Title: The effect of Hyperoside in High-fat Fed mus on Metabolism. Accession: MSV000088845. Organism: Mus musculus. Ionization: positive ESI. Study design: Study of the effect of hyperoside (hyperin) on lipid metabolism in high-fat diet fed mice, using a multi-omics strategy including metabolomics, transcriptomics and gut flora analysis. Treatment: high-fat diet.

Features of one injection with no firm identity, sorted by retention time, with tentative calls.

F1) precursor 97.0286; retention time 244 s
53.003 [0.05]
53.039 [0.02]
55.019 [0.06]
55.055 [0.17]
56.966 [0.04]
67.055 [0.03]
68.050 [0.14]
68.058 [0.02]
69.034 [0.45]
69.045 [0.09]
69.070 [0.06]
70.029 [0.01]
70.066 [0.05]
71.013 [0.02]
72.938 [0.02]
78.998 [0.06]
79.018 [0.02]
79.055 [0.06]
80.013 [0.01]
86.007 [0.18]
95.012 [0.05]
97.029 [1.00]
Mass differences fit CO to 69.034, C2H2O to 55.019. Low-mass fragments fit 71.013 C3H3O2+.

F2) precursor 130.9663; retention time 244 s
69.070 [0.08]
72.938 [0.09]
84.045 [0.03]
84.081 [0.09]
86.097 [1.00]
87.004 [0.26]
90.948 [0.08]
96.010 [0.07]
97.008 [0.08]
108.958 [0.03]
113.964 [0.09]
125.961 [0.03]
No confident match or formula.

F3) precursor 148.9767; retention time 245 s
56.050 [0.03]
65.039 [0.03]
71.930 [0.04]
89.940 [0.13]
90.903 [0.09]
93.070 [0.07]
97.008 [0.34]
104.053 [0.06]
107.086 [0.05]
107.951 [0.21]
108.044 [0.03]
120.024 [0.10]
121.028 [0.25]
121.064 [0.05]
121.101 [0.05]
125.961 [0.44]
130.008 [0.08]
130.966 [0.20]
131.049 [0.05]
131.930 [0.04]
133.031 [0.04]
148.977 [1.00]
Reads as iron adduct ion (FeC2H7NO3+). (p = 0.97)

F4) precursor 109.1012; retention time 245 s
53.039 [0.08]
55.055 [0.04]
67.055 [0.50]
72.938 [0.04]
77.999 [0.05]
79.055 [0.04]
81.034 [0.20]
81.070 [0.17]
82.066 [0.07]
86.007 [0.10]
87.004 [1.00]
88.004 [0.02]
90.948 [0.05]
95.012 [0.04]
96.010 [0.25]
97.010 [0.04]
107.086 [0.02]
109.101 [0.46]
Composition C8H13+; not identified further. Possibly formed in the source. Much of the strong signal is not assigned to this ion.

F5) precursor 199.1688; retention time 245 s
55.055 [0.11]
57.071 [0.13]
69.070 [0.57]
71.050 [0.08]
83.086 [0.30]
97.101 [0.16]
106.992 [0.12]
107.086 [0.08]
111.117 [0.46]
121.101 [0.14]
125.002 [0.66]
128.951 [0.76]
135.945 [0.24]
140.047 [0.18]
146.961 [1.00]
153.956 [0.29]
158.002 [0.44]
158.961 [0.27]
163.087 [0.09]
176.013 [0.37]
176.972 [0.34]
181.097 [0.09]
C12H23O2+; most likely C12H22O2 as [M+H]+. No structure assigned.

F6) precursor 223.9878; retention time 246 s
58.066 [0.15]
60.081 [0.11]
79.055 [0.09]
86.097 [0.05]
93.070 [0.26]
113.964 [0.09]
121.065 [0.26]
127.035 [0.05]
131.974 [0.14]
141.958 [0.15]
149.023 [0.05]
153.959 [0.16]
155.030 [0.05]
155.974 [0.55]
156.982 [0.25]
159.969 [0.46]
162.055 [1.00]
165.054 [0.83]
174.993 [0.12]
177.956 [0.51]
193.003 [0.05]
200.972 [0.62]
Unknown.

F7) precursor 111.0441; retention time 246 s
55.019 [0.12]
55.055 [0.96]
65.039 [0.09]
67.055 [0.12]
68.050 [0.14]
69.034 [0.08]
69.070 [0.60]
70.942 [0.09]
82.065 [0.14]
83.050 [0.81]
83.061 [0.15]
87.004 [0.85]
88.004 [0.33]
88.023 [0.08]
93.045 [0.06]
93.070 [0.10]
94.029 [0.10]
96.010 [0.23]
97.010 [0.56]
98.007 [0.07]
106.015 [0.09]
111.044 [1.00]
C6H7O2+; most likely C6H6O2 as [M+H]+. No structure assigned.

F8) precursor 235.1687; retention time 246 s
57.071 [0.11] <C4H9+>
59.050 [0.02] <C3H7O+>
69.070 [0.01] <C5H9+>
70.066 [0.01]
81.070 [0.04] <C6H9+>
93.069 [0.01] <C7H9+>
95.086 [0.05] <C7H11+>
101.060 [0.04] <C5H9O2+>
109.101 [0.04] <C8H13+>
113.963 [0.02]
121.101 [0.01] <C9H13+>
131.974 [0.04]
159.065 [0.04]
179.106 [0.15] <C11H15O2+>
189.164 [0.01] <C14H21+>
190.143 [0.06]
193.122 [0.01] <C12H17O2+>
211.940 [0.01]
212.033 [0.01]
217.158 [0.01] <C15H21O+>
217.194 [0.05]
235.169 [1.00] <precursor>
C15H23O2+; most likely C15H22O2 as [M+H]+. No structure assigned. (p = 0.79).
Chance of each structure for C15H22O2 [M+H]+: 3,5-Ditert-butyl-4-hydroxybenzaldehyde, CC(C)(C)c1cc(C=O)cc(C(C)(C)C)c1O (0.13); 3,5-Di-tert-butylsalicylaldehyde, CC(C)(C)c1cc(C=O)c(O)c(C(C)(C)C)c1 (0.13); something else (0.74)

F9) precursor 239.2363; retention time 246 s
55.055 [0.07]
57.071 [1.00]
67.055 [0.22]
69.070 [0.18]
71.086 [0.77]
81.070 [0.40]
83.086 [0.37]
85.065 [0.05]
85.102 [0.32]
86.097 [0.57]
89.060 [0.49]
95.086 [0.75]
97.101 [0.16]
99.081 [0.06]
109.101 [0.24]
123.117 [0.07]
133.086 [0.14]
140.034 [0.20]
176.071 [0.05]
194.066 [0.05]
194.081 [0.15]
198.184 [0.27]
Low-mass fragments fit 123.117 C9H15+, 109.101 C8H13+, 99.081 C6H11O+, 97.101 C7H13+, 95.086 C7H11+, 85.102 C6H13+, 85.065 C5H9O+, 83.086 C6H11+, 81.070 C6H9+.

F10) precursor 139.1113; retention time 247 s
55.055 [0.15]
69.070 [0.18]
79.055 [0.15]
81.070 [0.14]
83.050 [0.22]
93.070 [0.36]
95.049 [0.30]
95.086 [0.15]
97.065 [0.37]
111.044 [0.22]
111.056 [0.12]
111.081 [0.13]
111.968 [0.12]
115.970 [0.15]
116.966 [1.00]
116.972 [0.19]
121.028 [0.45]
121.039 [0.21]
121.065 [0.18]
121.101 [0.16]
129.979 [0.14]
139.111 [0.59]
Composition C9H15O+; not identified further.

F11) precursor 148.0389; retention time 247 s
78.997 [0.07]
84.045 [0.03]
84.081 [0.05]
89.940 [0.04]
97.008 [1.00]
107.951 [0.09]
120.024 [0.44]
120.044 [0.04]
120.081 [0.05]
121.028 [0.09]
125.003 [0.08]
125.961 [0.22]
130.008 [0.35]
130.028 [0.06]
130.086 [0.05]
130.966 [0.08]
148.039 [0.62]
Composition C8H6NO2+; not identified further.

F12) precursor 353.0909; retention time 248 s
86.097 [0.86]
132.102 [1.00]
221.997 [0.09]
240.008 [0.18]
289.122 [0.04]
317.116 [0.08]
Low-mass fragments fit 132.102 C6H14NO2+, 86.097 C5H12N+. Possible markers: 86.097 (leucine or isoleucine immonium). Candidate ion formulas, none certain: C14H17N4O5S+ (79% of fragment height).

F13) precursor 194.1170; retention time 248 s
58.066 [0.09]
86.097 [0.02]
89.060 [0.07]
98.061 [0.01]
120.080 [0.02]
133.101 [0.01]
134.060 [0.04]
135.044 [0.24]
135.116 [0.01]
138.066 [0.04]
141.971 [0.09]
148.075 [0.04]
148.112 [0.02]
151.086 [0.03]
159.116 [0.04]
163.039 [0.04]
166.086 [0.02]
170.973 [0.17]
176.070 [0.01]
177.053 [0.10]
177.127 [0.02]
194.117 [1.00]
C11H16NO2+; most likely C11H15NO2 as [M+H]+. No structure assigned.

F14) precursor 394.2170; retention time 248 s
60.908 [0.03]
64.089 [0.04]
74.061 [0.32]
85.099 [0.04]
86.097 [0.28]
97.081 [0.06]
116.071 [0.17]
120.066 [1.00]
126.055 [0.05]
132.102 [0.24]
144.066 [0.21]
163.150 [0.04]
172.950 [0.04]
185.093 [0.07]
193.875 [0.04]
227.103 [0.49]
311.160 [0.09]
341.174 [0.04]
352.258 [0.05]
Low-mass fragments fit 144.066 C6H10NO3+, 132.102 C6H14NO2+, 126.055 C6H8NO2+, 120.066 C4H10NO3+, 116.071 C5H10NO2+, 86.097 C5H12N+. Possible markers: 86.097 (leucine or isoleucine immonium).

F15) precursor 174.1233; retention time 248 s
71.061 [0.03] <C3H7N2+>
85.029 [0.01] <C4H5O2+>
86.060 [0.03] <C4H8NO+>
86.097 [0.26] <C5H12N+>
87.044 [0.06] <C4H7O2+>
87.100 [0.18]
104.071 [0.04] <C4H10NO2+>
110.097 [0.02]
114.055 [0.04] <C5H8NO2+>
128.017 [0.02]
128.071 [0.03] <C6H10NO2+>
128.107 [0.03]
132.102 [0.07] <C6H14NO2+>
133.105 [0.09]
138.055 [0.03]
144.966 [0.01]
146.060 [0.03]
146.081 [0.02]
151.938 [0.05]
156.065 [0.05]
156.102 [0.02]
174.124 [1.00] <precursor>
C7H16N3O2+; most likely C7H15N3O2 as [M+H]+. No structure assigned. (p = 0.83)

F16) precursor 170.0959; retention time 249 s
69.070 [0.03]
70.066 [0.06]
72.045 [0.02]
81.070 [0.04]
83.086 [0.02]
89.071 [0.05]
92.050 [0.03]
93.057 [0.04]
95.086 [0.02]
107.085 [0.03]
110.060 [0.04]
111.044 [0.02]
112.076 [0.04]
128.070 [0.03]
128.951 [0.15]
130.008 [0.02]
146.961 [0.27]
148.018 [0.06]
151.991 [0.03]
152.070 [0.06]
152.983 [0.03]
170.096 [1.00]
Best ion formula, uncertain: C12H12N+.

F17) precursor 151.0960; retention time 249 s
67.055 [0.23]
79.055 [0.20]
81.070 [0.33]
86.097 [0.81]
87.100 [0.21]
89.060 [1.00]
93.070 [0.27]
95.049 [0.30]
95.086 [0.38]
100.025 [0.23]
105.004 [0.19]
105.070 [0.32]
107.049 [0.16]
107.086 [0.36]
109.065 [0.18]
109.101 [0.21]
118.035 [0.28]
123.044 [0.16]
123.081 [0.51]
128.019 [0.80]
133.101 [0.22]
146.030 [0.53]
Low-mass fragments fit 89.060 C4H9O2+, 86.097 C5H12N+. Possible markers: 89.060 (polyethylene glycol unit), 86.097 (leucine or isoleucine immonium).

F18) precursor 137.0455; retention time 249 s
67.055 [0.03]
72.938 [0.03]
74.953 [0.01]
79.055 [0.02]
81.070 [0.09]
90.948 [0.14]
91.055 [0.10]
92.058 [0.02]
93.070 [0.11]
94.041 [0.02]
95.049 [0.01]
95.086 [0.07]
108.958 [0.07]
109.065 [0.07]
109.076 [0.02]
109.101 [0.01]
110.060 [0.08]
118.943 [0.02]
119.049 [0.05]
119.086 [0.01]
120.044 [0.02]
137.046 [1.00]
Best ion formula, uncertain: C5H5N4O+. The call may need more than this one scan.

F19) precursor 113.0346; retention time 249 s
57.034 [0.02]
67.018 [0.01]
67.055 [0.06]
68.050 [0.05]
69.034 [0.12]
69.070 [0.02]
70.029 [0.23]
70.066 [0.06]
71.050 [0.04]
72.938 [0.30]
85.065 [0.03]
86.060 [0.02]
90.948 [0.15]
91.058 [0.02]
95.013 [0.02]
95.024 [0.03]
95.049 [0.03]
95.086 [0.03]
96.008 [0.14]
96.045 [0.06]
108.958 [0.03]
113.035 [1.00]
C4H5N2O2+; most likely C4H4N2O2 as [M+H]+. No structure assigned.

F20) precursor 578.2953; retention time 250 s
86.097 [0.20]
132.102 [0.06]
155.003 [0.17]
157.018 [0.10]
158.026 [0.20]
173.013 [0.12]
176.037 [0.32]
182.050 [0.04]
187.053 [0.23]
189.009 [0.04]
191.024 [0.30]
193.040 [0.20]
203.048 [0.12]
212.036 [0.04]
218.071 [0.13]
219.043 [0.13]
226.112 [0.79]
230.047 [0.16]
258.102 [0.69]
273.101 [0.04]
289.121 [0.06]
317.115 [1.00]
Low-mass fragments fit 132.102 C6H14NO2+, 86.097 C5H12N+. Possible markers: 86.097 (leucine or isoleucine immonium).

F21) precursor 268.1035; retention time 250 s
57.071 [0.08] <C4H9+>
67.055 [0.02]
71.086 [0.08] <C5H11+>
81.070 [0.04]
83.086 [0.03]
85.102 [0.03]
95.086 [0.05] <C7H11+>
97.101 [0.02]
109.101 [0.03]
136.062 [1.00] <C5H6N5+ protonated adenine>
137.046 [0.12] <C5H5N4O+>
152.056 [0.14] <C5H6N5O+>
268.101 [0.05] <precursor>
[M+H]+ of C10H13N5O4, probably Adenosine, Nc1ncnc2c1ncn2C1OC(CO)C(O)C1O. (p = 0.78).
Chance of each structure for C10H13N5O4 [M+H]+: Adenosine, Nc1ncnc2c1ncn2C1OC(CO)C(O)C1O (0.78); something else (0.22)

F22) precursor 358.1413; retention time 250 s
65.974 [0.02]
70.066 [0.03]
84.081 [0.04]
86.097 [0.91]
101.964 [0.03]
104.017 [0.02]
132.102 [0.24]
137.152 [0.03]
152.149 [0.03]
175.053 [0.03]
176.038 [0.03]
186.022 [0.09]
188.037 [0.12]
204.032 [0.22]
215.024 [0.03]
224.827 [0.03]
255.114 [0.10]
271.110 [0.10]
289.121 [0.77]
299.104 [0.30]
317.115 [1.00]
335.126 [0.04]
Low-mass fragments fit 132.102 C6H14NO2+, 86.097 C5H12N+. Possible markers: 86.097 (leucine or isoleucine immonium).
